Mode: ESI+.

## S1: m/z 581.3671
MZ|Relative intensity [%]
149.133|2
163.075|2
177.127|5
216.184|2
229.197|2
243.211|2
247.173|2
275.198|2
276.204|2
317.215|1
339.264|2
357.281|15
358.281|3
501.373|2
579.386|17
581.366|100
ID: Tentative composition C30H54NaO9+. Another ion of the same compound would help confirm this. It comes off at 7.4 min.

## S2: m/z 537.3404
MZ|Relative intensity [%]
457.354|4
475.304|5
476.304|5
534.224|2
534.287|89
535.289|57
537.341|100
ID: Tentative composition C28H50NaO8+. Another ion of the same compound would help confirm this. Much of the strong signal is not assigned to this ion. It comes off at 7.4 min.

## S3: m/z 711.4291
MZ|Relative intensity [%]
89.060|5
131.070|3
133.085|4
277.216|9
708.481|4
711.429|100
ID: Tentative composition C36H64NaO12+. Another ion of the same compound would help confirm this. It comes off at 7.1 min.
Annotated peaks: 89.060: C4H9O2+; 131.070: C6H11O3+; 277.216: C18H29O2+; 711.429: precursor

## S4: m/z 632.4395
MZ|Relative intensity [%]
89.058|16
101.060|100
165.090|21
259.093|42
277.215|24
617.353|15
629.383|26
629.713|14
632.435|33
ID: C33H62NO10+; most likely C33H58O10 as [M+NH4]+. No structure assigned. This scan alone may not settle the call. It comes off at 7.4 min.
Annotated peaks: 101.060: C5H9O2+; 165.090: C10H13O2+; 277.215: C18H29O2+; 632.435: precursor

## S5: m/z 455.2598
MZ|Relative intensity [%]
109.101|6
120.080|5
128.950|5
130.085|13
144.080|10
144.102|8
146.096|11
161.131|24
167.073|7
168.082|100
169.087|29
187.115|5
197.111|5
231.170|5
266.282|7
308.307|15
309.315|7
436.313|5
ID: By mass alone: 144.102 C7H14NO2+, 144.080 C10H10N+, 109.101 C8H13+. It comes off at 7.2 min.

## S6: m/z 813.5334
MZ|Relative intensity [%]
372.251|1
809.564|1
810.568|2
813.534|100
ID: Tentative composition C42H78NaO13+. Another ion of the same compound would help confirm this. It comes off at 7.7 min.

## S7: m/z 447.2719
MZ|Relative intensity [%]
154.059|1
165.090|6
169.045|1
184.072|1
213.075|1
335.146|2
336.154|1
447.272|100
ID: C24H40NaO6+; most likely C24H40O6 as [M+Na]+. No structure assigned. It comes off at 7.3 min.
Ranked candidates for C24H40O6 [M+Na]+: CC(=O)OCCOCCOCCOCCOc1ccc(C(C)(C)CC(C)(C)C)cc1 (in silico), p=16%; none of these, p=84%
Annotated peaks: 165.090: C10H13O2+; 184.072: C9H12O4+•; 213.075: C10H13O5+; 335.146: C16H24NaO6+ (C8H16 lost); 336.154: C16H25NaO6+•; 447.272: precursor

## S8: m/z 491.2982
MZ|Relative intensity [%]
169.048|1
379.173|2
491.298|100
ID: Tentative composition C26H44NaO7+. It comes off at 7.2 min.
Annotated peaks: 169.048: C6H10NaO4+; 379.173: C18H28NaO7+ (C8H16 lost); 491.298: precursor

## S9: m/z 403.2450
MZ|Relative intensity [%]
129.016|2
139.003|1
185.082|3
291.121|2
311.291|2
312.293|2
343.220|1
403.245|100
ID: Tentative composition C22H36NaO5+. This scan alone may not settle the call. It comes off at 7.3 min.

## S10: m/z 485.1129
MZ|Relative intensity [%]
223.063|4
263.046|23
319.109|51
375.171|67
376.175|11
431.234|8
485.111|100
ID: Tentative composition C23H21F3N2NaO3S+. Another ion of the same compound would help confirm this. It comes off at 7.6 min.

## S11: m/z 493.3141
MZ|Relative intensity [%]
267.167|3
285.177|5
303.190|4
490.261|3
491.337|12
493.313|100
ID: Tentative composition C26H46NaO7+. Another ion of the same compound would help confirm this. It comes off at 7.5 min.

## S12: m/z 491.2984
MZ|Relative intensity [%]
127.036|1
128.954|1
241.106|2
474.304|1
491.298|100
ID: Tentative composition C26H44NaO7+. This scan alone may not settle the call. It comes off at 7.3 min.
Annotated peaks: 127.036: C4H8NaO3+; 241.106: C12H17O5+; 491.298: precursor

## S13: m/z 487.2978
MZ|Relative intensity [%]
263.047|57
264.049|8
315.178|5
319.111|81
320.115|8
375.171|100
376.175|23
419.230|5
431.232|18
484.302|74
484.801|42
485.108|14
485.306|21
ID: Tentative composition C29H44O4P+. This scan alone may not settle the call. It comes off at 7.6 min.

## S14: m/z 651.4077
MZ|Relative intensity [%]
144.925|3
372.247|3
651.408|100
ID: Composition C34H60NaO10+; not identified further. Another ion of the same compound would help confirm this. It comes off at 7.7 min.

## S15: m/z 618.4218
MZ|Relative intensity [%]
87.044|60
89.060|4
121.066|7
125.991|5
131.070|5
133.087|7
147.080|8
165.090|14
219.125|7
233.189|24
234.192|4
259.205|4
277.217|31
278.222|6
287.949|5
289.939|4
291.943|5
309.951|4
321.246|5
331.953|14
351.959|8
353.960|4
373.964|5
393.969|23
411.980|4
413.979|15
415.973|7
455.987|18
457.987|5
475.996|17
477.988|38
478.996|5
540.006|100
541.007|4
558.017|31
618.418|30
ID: Composition C32H60NO10+; not identified further. Much of the strong signal is not assigned to this ion. It comes off at 7.2 min.

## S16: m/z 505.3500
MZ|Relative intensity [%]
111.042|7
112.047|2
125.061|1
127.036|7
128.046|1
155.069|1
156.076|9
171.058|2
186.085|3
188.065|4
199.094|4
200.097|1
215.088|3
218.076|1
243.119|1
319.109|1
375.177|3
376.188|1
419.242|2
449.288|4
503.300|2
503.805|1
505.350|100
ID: C28H50NaO6+; most likely C28H50O6 as [M+Na]+. No structure assigned. It comes off at 7.6 min.
Annotated peaks: 111.042: C4H8NaO2+; 125.061: C7H9O2+; 127.036: C4H8NaO3+; 199.094: C8H16NaO4+; 215.088: C8H16NaO5+; 419.242: C22H36NaO6+ (C6H14 lost); 449.288: C24H42NaO6+ (C4H8 lost); 505.350: precursor

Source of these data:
Source: Homo sapiens
MS platform: maXis
Preparation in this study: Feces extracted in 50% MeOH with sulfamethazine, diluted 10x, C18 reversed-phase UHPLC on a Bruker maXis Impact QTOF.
Material: feces
Extract: 50% methanol
Treatment: no buffer
Clinical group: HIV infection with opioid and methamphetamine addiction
Method: C18 RP-UHPLC, Bruker maXis Impact
Dataset: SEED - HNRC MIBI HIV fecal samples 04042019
